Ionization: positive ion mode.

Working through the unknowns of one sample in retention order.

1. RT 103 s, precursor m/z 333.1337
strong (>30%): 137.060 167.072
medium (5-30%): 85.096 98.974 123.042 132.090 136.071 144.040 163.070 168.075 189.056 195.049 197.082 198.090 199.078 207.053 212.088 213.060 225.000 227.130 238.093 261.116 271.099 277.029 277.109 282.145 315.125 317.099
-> Ion formula probably C18H21O6+.

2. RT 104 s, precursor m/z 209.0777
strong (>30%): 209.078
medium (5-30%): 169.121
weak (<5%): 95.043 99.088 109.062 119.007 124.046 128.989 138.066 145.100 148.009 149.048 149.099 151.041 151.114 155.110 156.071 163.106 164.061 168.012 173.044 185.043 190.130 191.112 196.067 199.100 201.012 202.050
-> Ion formula probably C9H14NaO4+. A better scan would help confirm this.

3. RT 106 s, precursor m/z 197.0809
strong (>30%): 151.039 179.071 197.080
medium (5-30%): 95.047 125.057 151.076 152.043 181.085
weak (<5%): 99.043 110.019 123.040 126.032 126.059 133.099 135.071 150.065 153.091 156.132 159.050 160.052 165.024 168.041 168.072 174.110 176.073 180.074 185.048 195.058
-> Likely formula C10H12O4 ([M+H]+, ion C10H13O4+). Class: Organooxygen compounds. A better scan would help confirm this.
Peak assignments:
  m/z 151.039 C8H7O3+ (loss of C2H6O)
  m/z 179.071 C10H11O3+ (loss of H2O)
  m/z 197.080 C10H13O4+ precursor
Chance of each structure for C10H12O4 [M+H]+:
  11% beta-Hydroxypropiovanillone, COc1cc(C(=O)CCO)ccc1O
  89% other

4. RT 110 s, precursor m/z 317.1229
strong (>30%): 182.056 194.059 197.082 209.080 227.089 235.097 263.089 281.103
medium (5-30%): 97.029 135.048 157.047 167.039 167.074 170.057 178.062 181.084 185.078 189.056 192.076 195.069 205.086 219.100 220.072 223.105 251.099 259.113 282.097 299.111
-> Composition C14H21O8+; not identified further. A better scan would help confirm this.

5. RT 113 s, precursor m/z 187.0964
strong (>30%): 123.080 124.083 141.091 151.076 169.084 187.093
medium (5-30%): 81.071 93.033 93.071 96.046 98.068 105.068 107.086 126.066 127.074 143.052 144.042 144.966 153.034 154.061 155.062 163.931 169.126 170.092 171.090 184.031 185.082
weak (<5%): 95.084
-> Neutral losses: 2 H2O to 151.076, CH2O2 to 141.091, C2H4O2 to 127.074, CH2O2 + H2O to 123.080. Fragments with one fitting formula: 170.092 C7H12N3O2+, 141.091 C8H13O2+, 126.066 C5H8N3O+, 123.080 C8H11O+, 107.086 C8H11+.

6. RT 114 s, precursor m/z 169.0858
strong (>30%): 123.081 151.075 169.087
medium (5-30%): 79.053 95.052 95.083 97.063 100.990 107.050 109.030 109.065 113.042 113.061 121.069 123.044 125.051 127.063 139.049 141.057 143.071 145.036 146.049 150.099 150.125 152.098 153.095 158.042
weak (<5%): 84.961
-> Likely formula C9H12O3 ([M+H]+, ion C9H13O3+).

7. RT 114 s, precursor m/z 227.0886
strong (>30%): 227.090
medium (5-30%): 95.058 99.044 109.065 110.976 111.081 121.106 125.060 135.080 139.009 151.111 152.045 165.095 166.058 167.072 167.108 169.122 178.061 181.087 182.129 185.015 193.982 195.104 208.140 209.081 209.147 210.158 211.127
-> Fragments with one fitting formula: 152.045 C6H6N3O2+, 111.081 C7H11O+, 99.044 C5H7O2+.

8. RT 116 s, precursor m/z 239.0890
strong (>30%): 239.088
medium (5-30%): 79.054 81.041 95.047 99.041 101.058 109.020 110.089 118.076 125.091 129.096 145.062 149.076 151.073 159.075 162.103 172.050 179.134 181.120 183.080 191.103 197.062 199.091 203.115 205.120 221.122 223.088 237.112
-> Ion formula probably C10H16NaO5+. Another ion of the same compound would help confirm this.

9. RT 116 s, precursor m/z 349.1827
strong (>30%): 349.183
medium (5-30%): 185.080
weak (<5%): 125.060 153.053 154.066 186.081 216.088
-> [M+Na]+ of C14H30O8; best candidate, uncertain: heptaethylene glycol, OCCOCCOCCOCCOCCOCCOCCO. Class: Organooxygen compounds. Another ion of the same compound would help confirm this.
Peak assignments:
  m/z 125.060 C7H9O2+
  m/z 185.080 C9H13O4+
  m/z 349.183 C14H30NaO8+ precursor

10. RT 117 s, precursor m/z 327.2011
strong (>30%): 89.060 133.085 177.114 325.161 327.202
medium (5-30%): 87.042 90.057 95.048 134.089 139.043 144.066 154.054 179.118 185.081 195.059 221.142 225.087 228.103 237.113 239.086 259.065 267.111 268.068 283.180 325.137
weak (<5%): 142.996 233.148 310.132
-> [M+H]+ of C14H30O8; best candidate, uncertain: heptaethylene glycol, OCCOCCOCCOCCOCCOCCOCCO.

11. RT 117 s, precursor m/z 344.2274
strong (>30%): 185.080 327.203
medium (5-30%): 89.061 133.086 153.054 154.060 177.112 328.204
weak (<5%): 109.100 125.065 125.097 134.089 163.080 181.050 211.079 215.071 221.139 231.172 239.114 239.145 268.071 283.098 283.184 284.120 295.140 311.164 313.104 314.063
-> Ion formula probably C14H34NO8+. A better scan would help confirm this.

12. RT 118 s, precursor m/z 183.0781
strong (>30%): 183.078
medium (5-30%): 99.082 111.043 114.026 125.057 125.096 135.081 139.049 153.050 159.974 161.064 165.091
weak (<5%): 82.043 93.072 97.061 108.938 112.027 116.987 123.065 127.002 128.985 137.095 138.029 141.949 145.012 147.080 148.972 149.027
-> Ion formula probably C6H16O4P+. A better scan would help confirm this.

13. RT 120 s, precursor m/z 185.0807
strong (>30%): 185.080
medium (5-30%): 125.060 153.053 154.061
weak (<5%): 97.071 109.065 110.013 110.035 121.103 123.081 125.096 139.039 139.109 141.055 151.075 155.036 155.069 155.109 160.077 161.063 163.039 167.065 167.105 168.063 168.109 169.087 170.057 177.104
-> Composition C9H13O4+; not identified further. A better scan would help confirm this.

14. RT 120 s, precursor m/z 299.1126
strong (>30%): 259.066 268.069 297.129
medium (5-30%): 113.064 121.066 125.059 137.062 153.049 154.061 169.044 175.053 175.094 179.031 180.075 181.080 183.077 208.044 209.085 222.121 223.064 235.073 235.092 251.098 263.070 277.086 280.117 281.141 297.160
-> Ion formula probably C14H19O7+. Another ion of the same compound would help confirm this. Much of the strong signal is not assigned to this ion.

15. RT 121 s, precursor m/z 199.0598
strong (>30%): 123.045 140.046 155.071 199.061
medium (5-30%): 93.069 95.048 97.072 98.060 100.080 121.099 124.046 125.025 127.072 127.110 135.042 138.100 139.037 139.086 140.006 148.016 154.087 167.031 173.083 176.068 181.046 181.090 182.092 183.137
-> Tentatively Syringic acid, COc1cc(C(=O)O)cc(OC)c1O or a related isomer (C9H10O5, [M+H]+). Class: Benzene and substituted derivatives. A better scan would help confirm this.
Peak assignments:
  m/z 93.069 C7H9+
  m/z 95.048 C6H7O+
  m/z 140.046 C7H8O3+•
  m/z 155.071 C8H11O3+ (loss of CO2)
  m/z 199.061 C9H11O5+ precursor
Chance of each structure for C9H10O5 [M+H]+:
  30% Syringic acid, COc1cc(C(=O)O)cc(OC)c1O
  18% 3-Hydroxy-4,5-dimethoxybenzoic acid, COc1cc(C(=O)O)cc(O)c1OC
  52% other

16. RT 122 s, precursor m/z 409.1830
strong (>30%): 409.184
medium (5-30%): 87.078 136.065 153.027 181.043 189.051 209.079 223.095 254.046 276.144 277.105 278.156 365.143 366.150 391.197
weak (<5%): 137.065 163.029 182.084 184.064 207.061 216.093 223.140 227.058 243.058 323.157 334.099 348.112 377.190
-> Ion formula probably C19H30NaO8+. Another ion of the same compound would help confirm this.

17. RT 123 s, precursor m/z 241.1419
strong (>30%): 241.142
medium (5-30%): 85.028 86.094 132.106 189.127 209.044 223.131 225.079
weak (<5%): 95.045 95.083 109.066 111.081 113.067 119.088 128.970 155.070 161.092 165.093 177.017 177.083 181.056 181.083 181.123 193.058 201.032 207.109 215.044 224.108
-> Ion formula probably C11H22NaO4+. A better scan would help confirm this.

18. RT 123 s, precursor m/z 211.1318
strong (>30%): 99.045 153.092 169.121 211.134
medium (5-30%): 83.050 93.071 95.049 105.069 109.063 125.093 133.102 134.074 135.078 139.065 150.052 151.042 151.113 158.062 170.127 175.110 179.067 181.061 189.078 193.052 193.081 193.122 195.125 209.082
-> Neutral losses: H2O to 193.122, C2H2O to 169.121. Fragments with one fitting formula: 95.049 C6H7O+.

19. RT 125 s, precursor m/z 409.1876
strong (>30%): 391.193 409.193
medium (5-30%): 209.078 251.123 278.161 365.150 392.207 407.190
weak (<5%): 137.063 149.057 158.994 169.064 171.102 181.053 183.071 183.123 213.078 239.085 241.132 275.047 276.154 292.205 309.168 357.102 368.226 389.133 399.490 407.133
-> Fragments with one fitting formula: 171.102 C9H15O3+.
